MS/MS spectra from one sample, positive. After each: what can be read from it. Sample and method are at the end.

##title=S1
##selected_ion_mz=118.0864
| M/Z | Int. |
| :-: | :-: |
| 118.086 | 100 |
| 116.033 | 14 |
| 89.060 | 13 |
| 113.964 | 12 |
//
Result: Tentative composition C5H12NO2+. Elutes at 2.6 min.

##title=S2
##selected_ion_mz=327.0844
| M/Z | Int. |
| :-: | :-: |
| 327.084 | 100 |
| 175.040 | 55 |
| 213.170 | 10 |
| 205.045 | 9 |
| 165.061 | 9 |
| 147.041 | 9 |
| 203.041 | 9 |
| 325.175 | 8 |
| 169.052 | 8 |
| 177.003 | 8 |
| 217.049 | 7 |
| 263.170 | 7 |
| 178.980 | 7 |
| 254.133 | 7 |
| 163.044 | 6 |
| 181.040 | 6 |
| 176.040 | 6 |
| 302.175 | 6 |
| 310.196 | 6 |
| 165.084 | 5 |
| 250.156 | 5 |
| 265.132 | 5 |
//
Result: Tentative composition C16H16NaO6+. Elutes at 2.7 min.

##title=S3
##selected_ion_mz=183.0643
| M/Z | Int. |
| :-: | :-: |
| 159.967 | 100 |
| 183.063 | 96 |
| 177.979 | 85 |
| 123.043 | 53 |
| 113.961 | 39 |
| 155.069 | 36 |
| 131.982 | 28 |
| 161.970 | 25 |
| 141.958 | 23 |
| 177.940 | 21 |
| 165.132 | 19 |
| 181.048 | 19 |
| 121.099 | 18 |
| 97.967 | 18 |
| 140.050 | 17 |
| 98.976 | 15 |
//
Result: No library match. No confident formula. Losses from the precursor: CO to 155.069, C2H4O2 to 123.043. Elutes at 2.7 min.

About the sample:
Instrument: maXis
Sample metadata: run type: blank
Study: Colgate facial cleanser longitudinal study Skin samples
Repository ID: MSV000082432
